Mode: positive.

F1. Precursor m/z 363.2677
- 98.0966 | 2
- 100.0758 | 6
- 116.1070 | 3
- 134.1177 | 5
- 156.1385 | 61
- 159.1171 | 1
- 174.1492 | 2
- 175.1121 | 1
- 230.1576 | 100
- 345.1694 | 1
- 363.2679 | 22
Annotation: Fragments with one fitting formula: 156.1385 C9H18NO+, 100.0758 C5H10NO+. Ranked ion formulas (unconfirmed): C18H39N2O3S+ 0.11. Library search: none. Observed at 454 s.

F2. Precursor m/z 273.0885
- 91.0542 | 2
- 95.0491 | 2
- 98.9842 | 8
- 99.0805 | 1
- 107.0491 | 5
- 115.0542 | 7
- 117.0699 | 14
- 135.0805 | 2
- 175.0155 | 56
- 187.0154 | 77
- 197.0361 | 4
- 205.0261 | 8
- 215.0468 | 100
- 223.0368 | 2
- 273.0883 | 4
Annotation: Tentative composition C12H18O5P+. (p = 0.78). Observed at 449 s.
Peaks:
  273.0883 = C12H18O5P+ precursor
  215.0468 = C9H12O4P+ loss of C3H6O
  205.0261 = C7H10O5P+ loss of C5H8
  197.0361 = C9H10O3P+ loss of C3H8O2
  187.0154 = C7H8O4P+ loss of C5H10O
  175.0155 = C6H8O4P+ loss of C6H10O
  117.0699 = C9H9+
  115.0542 = C9H7+
  107.0491 = C7H7O+
  98.9842 = H4O4P+

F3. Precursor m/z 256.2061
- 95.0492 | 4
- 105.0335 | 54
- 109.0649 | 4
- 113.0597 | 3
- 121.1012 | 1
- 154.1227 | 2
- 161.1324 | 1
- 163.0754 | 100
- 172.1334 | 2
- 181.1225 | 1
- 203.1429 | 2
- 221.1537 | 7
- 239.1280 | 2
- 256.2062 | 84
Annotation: Tentative composition C18H26N+. May be an in-source fragment. Much of the strong signal is not assigned to this ion. Observed at 446 s.

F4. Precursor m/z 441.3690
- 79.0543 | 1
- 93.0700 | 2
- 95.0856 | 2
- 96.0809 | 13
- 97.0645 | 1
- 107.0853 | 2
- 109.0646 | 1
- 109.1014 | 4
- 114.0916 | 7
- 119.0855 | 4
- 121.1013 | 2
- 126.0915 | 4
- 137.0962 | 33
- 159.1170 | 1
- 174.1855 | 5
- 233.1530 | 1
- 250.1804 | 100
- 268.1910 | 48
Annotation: Fragments with one fitting formula: 174.1855 C10H24NO+, 137.0962 C9H13O+, 114.0916 C6H12NO+, 96.0809 C6H10N+. Ranked ion formulas (unconfirmed): C25H49N2O4+ 0.32. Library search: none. Observed at 455 s.

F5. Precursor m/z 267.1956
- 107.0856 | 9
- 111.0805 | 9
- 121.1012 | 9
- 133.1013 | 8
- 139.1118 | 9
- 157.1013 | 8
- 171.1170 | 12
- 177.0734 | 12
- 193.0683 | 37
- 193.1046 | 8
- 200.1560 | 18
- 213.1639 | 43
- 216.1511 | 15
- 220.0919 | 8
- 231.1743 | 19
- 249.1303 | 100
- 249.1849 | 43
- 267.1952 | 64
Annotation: C16H27O3+; most likely C16H26O3 as [M+H]+. No structure assigned. (p = 0.75). Observed at 455 s.
Peaks:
  267.1952 = C16H27O3+ precursor
  249.1849 = C16H25O2+ loss of H2O
  231.1743 = C16H23O+ loss of 2 H2O
  216.1511 = C15H20O+•
  213.1639 = C16H21+ loss of 3 H2O
  200.1560 = C15H20+•
  171.1170 = C13H15+ loss of C3H12O3
  139.1118 = C9H15O+
  133.1013 = C10H13+
  121.1012 = C9H13+
  111.0805 = C7H11O+
  107.0856 = C8H11+

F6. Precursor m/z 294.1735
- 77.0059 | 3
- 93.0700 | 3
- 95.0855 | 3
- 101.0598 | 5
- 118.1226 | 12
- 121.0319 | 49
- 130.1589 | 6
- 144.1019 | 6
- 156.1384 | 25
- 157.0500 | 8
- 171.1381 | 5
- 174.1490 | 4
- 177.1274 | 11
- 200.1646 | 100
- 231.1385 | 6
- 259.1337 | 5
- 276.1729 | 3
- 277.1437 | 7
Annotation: C13H28NO4S+; most likely C13H27NO4S as [M+H]+. No structure assigned. This scan alone may not settle the call. (p = 0.77). Observed at 446 s.
Peaks:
  200.1646 = C11H22NO2+ loss of C2H6O2S
  177.1274 = C12H17O+
  174.1490 = C9H20NO2+
  171.1381 = C10H19O2+
  157.0500 = C7H9O4+
  156.1384 = C9H18NO+
  144.1019 = C7H14NO2+
  130.1589 = C8H20N+
  121.0319 = C4H9O2S+
  118.1226 = C6H16NO+
  101.0598 = C5H9O2+

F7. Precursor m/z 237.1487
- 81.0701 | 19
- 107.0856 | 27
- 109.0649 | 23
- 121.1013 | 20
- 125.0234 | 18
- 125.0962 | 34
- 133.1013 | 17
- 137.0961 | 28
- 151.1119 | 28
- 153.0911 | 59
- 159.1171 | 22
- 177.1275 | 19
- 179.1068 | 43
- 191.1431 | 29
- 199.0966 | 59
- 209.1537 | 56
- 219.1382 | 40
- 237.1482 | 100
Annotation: Composition C14H21O3+; not identified further. (p = 1.00). Observed at 443 s.
Peaks:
  237.1482 = C14H21O3+ precursor
  219.1382 = C14H19O2+ loss of H2O
  209.1537 = C13H21O2+ loss of CO
  191.1431 = C13H19O+ loss of CH2O2
  179.1068 = C11H15O2+ loss of C3H6O
  177.1275 = C12H17O+ loss of C2H4O2
  159.1171 = C12H15+ loss of C2H6O3
  153.0911 = C9H13O2+ loss of C5H8O
  151.1119 = C10H15O+ loss of C4H6O2
  137.0961 = C9H13O+
  133.1013 = C10H13+
  125.0962 = C8H13O+
  125.0234 = C6H5O3+
  121.1013 = C9H13+
  109.0649 = C7H9O+
  107.0856 = C8H11+
  81.0701 = C6H9+

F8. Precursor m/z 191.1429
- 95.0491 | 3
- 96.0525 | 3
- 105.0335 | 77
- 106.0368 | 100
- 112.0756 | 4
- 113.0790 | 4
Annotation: Composition C13H19O+; not identified further. This scan alone may not settle the call. Observed at 435 s.

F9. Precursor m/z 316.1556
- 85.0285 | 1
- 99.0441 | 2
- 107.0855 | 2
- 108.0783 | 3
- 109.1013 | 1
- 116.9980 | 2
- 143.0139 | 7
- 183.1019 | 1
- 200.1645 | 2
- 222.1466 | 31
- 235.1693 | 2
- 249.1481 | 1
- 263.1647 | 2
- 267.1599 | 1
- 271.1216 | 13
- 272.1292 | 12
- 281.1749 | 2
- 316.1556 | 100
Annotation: Tentative composition C13H27NNaO4S+. (p = 0.75). Observed at 441 s.
Peaks:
  316.1556 = C13H27NNaO4S+ precursor
  272.1292 = C11H23NNaO3S+ loss of C2H4O
  222.1466 = C11H21NNaO2+ loss of C2H6O2S
  200.1645 = C11H22NO2+
  183.1019 = C10H15O3+
  143.0139 = C4H8NaO2S+
  116.9980 = C2H6NaO2S+
  109.1013 = C8H13+
  108.0783 = C5H11NNa+
  107.0855 = C8H11+
  99.0441 = C5H7O2+
  85.0285 = C4H5O2+

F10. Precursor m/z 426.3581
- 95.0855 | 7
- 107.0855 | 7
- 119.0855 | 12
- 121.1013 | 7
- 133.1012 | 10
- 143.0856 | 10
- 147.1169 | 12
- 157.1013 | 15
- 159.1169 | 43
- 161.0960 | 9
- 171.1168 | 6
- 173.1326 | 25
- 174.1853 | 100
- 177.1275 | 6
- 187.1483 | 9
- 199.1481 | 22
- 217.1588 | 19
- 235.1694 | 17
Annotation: Tentative composition C25H48NO4+. (p = 0.72). Observed at 445 s.
Peaks:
  217.1588 = C15H21O+
  199.1481 = C15H19+
  187.1483 = C14H19+
  177.1275 = C12H17O+
  174.1853 = C10H24NO+
  173.1326 = C13H17+
  171.1168 = C13H15+
  161.0960 = C11H13O+
  159.1169 = C12H15+
  157.1013 = C12H13+
  147.1169 = C11H15+
  143.0856 = C11H11+
  133.1012 = C10H13+
  121.1013 = C9H13+
  119.0855 = C9H11+
  107.0855 = C8H11+
  95.0855 = C7H11+

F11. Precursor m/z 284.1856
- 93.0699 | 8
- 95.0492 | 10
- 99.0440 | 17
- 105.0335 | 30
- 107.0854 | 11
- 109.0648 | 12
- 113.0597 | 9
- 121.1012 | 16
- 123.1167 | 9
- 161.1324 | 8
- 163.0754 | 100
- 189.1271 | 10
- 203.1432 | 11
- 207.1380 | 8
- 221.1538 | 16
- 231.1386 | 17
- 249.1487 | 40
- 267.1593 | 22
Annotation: C15H26NO4+; most likely C15H22O4 as [M+NH4]+. No structure assigned. (p = 0.96). Observed at 451 s.
Peaks:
  267.1593 = C15H23O4+ loss of NH3
  249.1487 = C15H21O3+ loss of H2O + NH3
  231.1386 = C15H19O2+ loss of 2 H2O + NH3
  221.1538 = C14H21O2+ loss of CH5NO2
  207.1380 = C13H19O2+ loss of C2H7NO2
  203.1432 = C14H19O+ loss of CH7NO3
  189.1271 = C13H17O+ loss of C2H9NO3
  161.1324 = C12H17+
  123.1167 = C9H15+
  121.1012 = C9H13+
  113.0597 = C6H9O2+
  109.0648 = C7H9O+
  107.0854 = C8H11+
  105.0335 = C7H5O+
  99.0440 = C5H7O2+
  95.0492 = C6H7O+
  93.0699 = C7H9+

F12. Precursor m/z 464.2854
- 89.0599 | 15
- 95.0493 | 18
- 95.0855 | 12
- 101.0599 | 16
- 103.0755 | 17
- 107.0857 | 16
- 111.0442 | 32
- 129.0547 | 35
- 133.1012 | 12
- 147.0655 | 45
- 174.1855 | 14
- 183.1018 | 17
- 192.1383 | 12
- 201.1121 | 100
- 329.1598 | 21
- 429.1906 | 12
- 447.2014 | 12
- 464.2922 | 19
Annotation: C22H42NO9+; most likely C22H38O9 as [M+NH4]+. No structure assigned. (p = 0.84). Observed at 452 s.
Peaks:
  201.1121 = C10H17O4+
  192.1383 = C12H18NO+
  183.1018 = C10H15O3+
  174.1855 = C10H24NO+
  147.0655 = C6H11O4+
  133.1012 = C10H13+
  129.0547 = C6H9O3+
  111.0442 = C6H7O2+
  107.0857 = C8H11+
  103.0755 = C5H11O2+
  101.0599 = C5H9O2+
  95.0855 = C7H11+
  95.0493 = C6H7O+
  89.0599 = C4H9O2+

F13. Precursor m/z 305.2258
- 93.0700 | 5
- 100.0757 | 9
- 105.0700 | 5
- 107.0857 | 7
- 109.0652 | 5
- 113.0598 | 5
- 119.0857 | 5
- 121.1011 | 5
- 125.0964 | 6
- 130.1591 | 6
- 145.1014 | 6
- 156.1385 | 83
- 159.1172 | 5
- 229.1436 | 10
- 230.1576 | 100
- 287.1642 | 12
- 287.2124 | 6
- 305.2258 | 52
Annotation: Tentative composition C15H33N2O2S+. (p = 0.75). Observed at 433 s.
Peaks:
  305.2258 = C15H33N2O2S+ precursor
  230.1576 = C12H24NOS+ loss of C3H9NO
  159.1172 = C12H15+
  156.1385 = C9H18NO+
  145.1014 = C11H13+
  130.1591 = C8H20N+
  125.0964 = C8H13O+
  121.1011 = C9H13+
  119.0857 = C9H11+
  113.0598 = C6H9O2+
  109.0652 = C7H9O+
  107.0857 = C8H11+
  105.0700 = C8H9+
  100.0757 = C5H10NO+
  93.0700 = C7H9+

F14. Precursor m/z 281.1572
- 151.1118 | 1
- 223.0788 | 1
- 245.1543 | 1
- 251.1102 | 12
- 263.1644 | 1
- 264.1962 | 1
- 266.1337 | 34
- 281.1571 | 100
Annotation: Ranked ion formulas (unconfirmed): C16H25O2S+ 0.88. The first would be C16H24O2S as [M+H]+. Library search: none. Observed at 444 s.

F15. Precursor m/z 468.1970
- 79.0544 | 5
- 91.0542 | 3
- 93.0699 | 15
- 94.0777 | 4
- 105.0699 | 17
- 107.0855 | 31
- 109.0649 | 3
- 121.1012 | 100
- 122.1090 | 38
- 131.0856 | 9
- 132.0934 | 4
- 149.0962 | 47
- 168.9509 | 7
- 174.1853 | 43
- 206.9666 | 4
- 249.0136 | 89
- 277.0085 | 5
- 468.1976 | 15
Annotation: Fragments with one fitting formula: 174.1853 C10H24NO+, 149.0962 C10H13O+, 131.0856 C10H11+, 121.1012 C9H13+, 107.0855 C8H11+, 105.0699 C8H9+, 93.0699 C7H9+. Formula: undetermined. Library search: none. Observed at 450 s.

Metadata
Source given for the study: environmental samples
MS platform: Q Exactive
Study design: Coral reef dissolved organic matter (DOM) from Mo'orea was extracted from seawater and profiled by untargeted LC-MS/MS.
Setting: coral reef, Mo'orea
Method: Q Exactive LC-MS/MS, PPL extract
Material: seawater DOM (PPL extract)
Study: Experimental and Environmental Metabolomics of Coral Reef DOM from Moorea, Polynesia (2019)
